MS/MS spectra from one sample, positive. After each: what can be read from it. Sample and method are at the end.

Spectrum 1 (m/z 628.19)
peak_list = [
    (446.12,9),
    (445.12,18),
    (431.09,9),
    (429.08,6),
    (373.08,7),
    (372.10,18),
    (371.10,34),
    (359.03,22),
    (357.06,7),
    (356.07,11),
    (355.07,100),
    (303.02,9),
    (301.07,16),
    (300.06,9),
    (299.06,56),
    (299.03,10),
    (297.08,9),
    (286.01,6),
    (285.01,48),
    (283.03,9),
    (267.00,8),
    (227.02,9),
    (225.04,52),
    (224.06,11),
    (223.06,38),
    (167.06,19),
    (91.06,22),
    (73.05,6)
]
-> Reads as siloxane background ion. Eluted at 5.1 min.

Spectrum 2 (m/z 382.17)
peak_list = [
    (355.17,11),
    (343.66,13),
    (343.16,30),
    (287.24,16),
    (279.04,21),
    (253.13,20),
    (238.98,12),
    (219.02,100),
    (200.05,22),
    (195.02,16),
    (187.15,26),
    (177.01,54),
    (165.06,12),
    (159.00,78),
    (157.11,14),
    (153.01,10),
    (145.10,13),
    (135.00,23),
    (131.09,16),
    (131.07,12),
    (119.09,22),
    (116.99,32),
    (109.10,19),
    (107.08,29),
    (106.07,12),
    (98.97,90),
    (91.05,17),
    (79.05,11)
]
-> Tentative composition C22H24NO5+. Another ion of the same compound would help confirm this. Eluted at 2.7 min.

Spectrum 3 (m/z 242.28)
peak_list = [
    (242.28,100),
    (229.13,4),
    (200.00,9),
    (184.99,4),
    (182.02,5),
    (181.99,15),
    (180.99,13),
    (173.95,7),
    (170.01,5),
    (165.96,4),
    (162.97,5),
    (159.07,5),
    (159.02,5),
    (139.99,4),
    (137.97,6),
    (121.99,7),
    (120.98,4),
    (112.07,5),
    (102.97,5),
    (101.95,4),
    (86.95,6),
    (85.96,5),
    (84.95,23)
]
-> Tentative composition C16H36N+. This scan alone may not settle the call. Eluted at 3.8 min.

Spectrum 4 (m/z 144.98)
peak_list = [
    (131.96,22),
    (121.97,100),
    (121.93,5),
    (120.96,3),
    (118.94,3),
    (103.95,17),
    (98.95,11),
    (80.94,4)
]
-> Reads as inorganic or metal-containing ion. Eluted at 6.0 min.

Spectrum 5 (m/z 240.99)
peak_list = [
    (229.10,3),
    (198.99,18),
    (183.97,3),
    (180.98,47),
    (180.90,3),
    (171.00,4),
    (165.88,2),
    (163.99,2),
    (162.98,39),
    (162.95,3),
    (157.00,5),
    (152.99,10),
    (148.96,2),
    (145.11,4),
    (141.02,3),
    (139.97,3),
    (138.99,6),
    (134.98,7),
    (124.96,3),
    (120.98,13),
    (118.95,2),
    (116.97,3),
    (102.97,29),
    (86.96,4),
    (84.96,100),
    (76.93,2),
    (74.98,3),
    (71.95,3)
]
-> Reads as inorganic or metal-containing ion. Eluted at 3.0 min.

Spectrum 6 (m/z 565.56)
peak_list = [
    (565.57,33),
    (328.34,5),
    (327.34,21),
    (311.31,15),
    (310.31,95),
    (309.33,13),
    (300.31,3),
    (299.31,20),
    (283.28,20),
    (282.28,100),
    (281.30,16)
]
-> [M+H]+ of C36H72N2O2; probably N-[2-(hexadecanoylamino)ethyl]octadecanamide, CCCCCCCCCCCCCCCCCC(=O)NCCNC(=O)CCCCCCCCCCCCCCC or a near isomer. Eluted at 5.7 min.
Chance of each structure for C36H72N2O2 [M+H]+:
N-[2-(hexadecanoylamino)ethyl]octadecanamide, CCCCCCCCCCCCCCCCCC(=O)NCCNC(=O)CCCCCCCCCCCCCCC: 0.73
other: 0.27

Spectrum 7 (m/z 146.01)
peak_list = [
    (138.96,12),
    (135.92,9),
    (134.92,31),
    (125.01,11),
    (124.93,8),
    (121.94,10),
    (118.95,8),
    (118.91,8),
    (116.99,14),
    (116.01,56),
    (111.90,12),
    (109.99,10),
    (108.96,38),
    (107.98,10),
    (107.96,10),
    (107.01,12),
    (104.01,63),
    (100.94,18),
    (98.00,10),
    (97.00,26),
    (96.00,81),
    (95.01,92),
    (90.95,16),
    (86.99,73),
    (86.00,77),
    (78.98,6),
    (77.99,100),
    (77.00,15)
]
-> Reads as inorganic or metal-containing ion. This scan alone may not settle the call. Eluted at 2.7 min.

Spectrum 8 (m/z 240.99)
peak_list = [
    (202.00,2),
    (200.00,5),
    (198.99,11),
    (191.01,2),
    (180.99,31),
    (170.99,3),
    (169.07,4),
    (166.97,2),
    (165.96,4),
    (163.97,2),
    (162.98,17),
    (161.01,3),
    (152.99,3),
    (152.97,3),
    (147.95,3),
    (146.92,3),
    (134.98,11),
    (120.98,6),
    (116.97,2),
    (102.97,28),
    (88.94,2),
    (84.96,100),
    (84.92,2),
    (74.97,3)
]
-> Reads as inorganic or metal-containing ion. Eluted at 3.5 min.

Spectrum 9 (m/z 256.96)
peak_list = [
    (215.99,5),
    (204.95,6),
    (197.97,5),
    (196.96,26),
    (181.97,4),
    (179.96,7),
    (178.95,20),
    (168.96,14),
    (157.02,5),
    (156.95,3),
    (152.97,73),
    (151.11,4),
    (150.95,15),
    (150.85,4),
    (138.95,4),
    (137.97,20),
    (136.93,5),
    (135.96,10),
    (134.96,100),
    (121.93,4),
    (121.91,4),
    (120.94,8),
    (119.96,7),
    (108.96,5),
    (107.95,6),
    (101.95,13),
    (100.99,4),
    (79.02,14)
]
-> Reads as inorganic or metal-containing ion. This scan alone may not settle the call. Eluted at 2.6 min.

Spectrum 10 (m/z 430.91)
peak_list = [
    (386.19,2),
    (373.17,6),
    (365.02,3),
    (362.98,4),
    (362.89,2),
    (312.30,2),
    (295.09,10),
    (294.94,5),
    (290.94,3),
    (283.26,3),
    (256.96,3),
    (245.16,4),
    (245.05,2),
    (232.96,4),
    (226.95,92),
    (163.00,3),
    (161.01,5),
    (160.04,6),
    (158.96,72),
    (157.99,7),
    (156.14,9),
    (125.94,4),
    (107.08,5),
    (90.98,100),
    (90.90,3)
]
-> Reads as inorganic or metal-containing ion. Eluted at 7.6 min.

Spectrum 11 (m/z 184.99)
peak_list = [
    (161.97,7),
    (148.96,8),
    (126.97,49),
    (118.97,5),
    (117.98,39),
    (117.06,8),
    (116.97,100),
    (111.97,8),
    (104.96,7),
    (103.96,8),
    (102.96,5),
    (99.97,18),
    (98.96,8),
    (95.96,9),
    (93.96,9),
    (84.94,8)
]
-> Reads as inorganic or metal-containing ion. Eluted at 6.2 min.

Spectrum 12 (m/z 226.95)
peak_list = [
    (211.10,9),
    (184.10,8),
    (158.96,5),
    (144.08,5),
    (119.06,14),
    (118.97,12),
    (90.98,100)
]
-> Reads as salt cluster ion (C3HO4F3Na3+). This scan alone may not settle the call. Eluted at 7.5 min.

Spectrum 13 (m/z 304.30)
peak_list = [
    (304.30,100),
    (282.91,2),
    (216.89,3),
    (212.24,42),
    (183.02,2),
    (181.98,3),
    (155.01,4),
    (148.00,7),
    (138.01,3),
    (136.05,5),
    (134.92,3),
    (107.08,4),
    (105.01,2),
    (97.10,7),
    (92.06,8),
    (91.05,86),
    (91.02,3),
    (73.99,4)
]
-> Ion formula C21H38N+; adduct and structure open. This scan alone may not settle the call. Eluted at 3.7 min.

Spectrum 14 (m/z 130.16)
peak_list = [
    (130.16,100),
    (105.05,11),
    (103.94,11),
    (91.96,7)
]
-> Tentative composition C8H20N+. Eluted at 6.7 min.

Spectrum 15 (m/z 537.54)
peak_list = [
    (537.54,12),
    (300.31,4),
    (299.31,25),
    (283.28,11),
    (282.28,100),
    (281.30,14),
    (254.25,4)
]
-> Tentatively N-[2-(hexadecanoylamino)ethyl]hexadecanamide, CCCCCCCCCCCCCCCC(=O)NCCNC(=O)CCCCCCCCCCCCCCC or a related isomer (C34H68N2O2, [M+H]+). Eluted at 7.2 min.
Chance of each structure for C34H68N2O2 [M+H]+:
N-[2-(hexadecanoylamino)ethyl]hexadecanamide, CCCCCCCCCCCCCCCC(=O)NCCNC(=O)CCCCCCCCCCCCCCC: 0.68
other: 0.32

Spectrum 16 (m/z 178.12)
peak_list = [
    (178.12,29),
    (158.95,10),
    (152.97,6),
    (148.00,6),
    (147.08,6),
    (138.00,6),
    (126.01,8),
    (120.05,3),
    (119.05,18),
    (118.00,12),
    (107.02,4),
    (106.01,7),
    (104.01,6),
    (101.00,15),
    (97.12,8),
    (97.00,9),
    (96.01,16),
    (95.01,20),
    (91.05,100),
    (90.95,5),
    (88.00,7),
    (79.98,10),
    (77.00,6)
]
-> Tentative composition C11H16NO+. Eluted at 3.6 min.

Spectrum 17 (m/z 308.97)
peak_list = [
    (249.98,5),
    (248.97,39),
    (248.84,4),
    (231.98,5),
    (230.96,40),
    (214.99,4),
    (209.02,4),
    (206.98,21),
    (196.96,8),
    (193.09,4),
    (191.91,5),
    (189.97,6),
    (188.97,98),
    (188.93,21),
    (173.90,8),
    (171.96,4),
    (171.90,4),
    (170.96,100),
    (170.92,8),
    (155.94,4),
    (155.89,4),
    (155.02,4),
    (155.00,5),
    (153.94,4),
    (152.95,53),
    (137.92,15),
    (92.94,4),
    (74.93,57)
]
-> Reads as inorganic or metal-containing ion. Eluted at 2.9 min.

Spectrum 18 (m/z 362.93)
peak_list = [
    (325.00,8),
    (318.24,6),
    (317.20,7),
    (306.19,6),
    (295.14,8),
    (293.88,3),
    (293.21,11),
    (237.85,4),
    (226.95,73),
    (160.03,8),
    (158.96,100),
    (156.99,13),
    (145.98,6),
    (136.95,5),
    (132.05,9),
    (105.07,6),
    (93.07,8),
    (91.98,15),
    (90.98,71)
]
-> Reads as inorganic or metal-containing ion. Eluted at 7.2 min.

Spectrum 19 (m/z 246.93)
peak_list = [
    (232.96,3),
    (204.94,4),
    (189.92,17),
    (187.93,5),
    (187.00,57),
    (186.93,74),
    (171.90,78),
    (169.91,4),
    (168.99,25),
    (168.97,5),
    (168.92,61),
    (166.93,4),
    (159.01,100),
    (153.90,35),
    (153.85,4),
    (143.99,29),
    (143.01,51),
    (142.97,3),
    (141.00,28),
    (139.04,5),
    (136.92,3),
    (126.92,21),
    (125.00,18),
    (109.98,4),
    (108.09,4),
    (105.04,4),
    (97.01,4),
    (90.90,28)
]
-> Reads as inorganic or metal-containing ion. This scan alone may not settle the call. Eluted at 2.8 min.

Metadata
MS platform: Maxis II HD Bruker q-TOF
Run type: standard
Title: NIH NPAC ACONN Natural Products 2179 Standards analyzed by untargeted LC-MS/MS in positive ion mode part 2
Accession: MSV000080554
